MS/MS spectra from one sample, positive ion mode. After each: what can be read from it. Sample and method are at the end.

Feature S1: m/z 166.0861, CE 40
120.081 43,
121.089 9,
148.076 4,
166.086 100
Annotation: C9H12NO2+; most likely C9H11NO2 as [M+H]+. No structure assigned. It comes off at 478 s.
Peak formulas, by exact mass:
- 166.086 C9H12NO2+ precursor
- 148.076 C9H10NO+ loss of H2O
- 121.089 C8H11N+•
- 120.081 C8H10N+ loss of CH2O2
Chance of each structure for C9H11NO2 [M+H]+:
- 34% Atrolactamide, CC(O)(C(N)=O)c1ccccc1
- 66% something else

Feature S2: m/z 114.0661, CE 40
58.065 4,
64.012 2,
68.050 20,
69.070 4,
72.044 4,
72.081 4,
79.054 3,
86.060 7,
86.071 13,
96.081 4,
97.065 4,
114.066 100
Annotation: Composition C4H8N3O+; not identified further. It comes off at 481 s.

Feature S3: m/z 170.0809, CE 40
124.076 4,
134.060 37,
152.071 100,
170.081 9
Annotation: [M+H]+ of C8H11NO3; probably pyridoxine, Cc1ncc(CO)c(CO)c1O or a near isomer. Likely class: Pyridines and derivatives. It comes off at 483 s.
Peak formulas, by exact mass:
- 170.081 C8H12NO3+ precursor
- 152.071 C8H10NO2+ loss of H2O
- 134.060 C8H8NO+ loss of 2 H2O
- 124.076 C7H10NO+ loss of CH2O2
Chance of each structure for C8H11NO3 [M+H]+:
- 46% pyridoxine, Cc1ncc(CO)c(CO)c1O
- 54% something else

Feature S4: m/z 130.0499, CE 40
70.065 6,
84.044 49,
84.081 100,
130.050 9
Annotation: Composition C5H8NO3+; not identified further. Some main peaks are unassigned, so the spectrum may be mixed. The spectrum may be mixed. It comes off at 486 s.

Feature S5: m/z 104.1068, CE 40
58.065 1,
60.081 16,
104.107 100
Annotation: [M]+ of C5H14NO; best candidate, uncertain: Choline, C[N+](C)(C)CCO. Likely class: Organonitrogen compounds. It comes off at 496 s.
Peak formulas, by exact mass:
- 104.107 C5H14NO+ precursor
- 60.081 C3H10N+ loss of C2H4O
- 58.065 C3H8N+ loss of C2H6O
Chance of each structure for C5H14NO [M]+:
- 62% Choline, C[N+](C)(C)CCO
- 38% something else

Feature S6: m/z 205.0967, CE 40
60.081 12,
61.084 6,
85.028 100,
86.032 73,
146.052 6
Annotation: C11H13N2O2+; most likely C11H12N2O2 as [M+H]+. No structure assigned. A better scan would help confirm this. The spectrum may be mixed. It comes off at 498 s.
Peak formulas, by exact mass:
- 85.028 C4H5O2+
Chance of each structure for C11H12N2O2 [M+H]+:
- 14% Tryptophan, NC(Cc1c[nH]c2ccccc12)C(=O)O
- 8% 2-(1H-indol-3-ylmethylamino)acetic acid, O=C(O)CNCc1c[nH]c2ccccc12
- 78% something else

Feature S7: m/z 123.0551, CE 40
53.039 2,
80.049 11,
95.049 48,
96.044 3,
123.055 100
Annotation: Composition C6H7N2O+; not identified further. The spectrum may be mixed. It comes off at 499 s.

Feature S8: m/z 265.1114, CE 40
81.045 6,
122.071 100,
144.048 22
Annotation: Composition C12H17N4OS+; not identified further. Likely class: Diazines. It comes off at 501 s.
Peak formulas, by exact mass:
- 144.048 C6H10NOS+
- 122.071 C6H8N3+
- 81.045 C4H5N2+

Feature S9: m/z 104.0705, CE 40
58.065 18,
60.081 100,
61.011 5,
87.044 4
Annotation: C4H10NO2+; most likely C4H9NO2 as [M+H]+. No structure assigned. The spectrum may be mixed. It comes off at 504 s.
Peak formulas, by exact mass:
- 87.044 C4H7O2+ loss of NH3
- 60.081 C3H10N+ loss of CO2
- 58.065 C3H8N+ loss of CH2O2
Chance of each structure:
- 14% 2-aminobutyric acid, CCC(N)C(=O)O as [M+H]+
- 3% gamma-Aminobutyric acid, NCCCC(=O)O as [M+H]+
- 3% carboxy(trimethyl)azanium, C[N+](C)(C)C(=O)O as [M]+
- 80% something else

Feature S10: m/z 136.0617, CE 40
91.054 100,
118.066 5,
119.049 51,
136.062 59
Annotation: Composition C5H6N5+; not identified further. Some main peaks are unassigned, so the spectrum may be mixed. The spectrum may be mixed. It comes off at 506 s.

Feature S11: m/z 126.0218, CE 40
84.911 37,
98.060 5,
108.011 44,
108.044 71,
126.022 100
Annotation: Composition C2H8NO3S+; not identified further. It comes off at 508 s.

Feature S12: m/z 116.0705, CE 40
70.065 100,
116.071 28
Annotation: C5H9NO2, seen as [M+H]+; assigned to Proline, O=C(O)C1CCCN1. Likely class: Carboxylic acids and derivatives. A better scan would help confirm this. It comes off at 509 s.
Peak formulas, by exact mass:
- 116.071 C5H10NO2+ precursor
- 70.065 C4H8N+ pyrrolinium (proline/pyrrolidine immonium)
Chance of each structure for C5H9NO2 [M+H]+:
- 90% Proline, O=C(O)C1CCCN1
- 10% something else

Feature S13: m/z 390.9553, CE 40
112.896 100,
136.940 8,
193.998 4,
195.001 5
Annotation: Reads as inorganic or metal-containing ion. The spectrum may be mixed. It comes off at 511 s.

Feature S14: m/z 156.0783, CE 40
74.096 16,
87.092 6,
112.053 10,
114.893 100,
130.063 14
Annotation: Small ions: 74.096 C4H12N+. No confident formula. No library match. It comes off at 513 s.

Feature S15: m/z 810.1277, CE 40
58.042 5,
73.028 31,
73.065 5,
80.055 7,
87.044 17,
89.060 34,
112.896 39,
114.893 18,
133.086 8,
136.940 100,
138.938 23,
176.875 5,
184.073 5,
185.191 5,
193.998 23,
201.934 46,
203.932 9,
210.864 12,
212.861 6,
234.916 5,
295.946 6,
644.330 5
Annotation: Small ions: 133.086 C6H13O3+, 89.060 C4H9O2+, 87.044 C4H7O2+, 73.028 C3H5O2+. Commonly read as 89.060 (polyethylene glycol unit), though other structures fit. No confident formula. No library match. It comes off at 514 s.

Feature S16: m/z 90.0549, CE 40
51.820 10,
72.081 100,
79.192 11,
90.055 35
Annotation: Composition C3H8NO2+; not identified further. A better scan would help confirm this. Some main peaks are unassigned, so the spectrum may be mixed. It comes off at 516 s.

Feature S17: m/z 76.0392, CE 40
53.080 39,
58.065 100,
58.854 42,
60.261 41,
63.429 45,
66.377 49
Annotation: Best ion formula, uncertain: C2H6NO2+. A better scan would help confirm this. Some main peaks are unassigned, so the spectrum may be mixed. It comes off at 517 s.

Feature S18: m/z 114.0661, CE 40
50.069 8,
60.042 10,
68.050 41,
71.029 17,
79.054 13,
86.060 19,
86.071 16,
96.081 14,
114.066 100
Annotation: Composition C4H8N3O+; not identified further. A better scan would help confirm this. The spectrum may be mixed. It comes off at 519 s.

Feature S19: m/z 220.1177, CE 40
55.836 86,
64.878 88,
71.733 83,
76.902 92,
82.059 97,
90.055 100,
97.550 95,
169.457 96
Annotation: Tentatively pantothenic acid, CC(C)(CO)C(O)C(=O)NCCC(=O)O or a related isomer (C9H17NO5, [M+H]+). Some main peaks are unassigned, so the spectrum may be mixed. The spectrum may be mixed. It comes off at 521 s.

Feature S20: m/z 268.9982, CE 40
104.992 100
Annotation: Likely salt cluster ion: C6H9O6Na4+. A better scan would help confirm this. It comes off at 527 s.

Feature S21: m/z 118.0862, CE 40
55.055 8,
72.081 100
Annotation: Composition C5H12NO2+; not identified further. Likely class: Carboxylic acids and derivatives. It comes off at 529 s.
Peak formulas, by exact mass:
- 72.081 C4H10N+ loss of CH2O2
- 55.055 C4H7+ loss of CH5NO2

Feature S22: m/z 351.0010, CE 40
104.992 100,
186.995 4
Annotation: Likely salt cluster ion: C8H12O8Na5+. It comes off at 531 s.

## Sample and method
Organism or sample type: Mus musculus
Instrument: Thermo Q Exactive Plus Orbitrap
Material: bone marrow-derived macrophages
Treatment: untreated
Genotype: wild type
Run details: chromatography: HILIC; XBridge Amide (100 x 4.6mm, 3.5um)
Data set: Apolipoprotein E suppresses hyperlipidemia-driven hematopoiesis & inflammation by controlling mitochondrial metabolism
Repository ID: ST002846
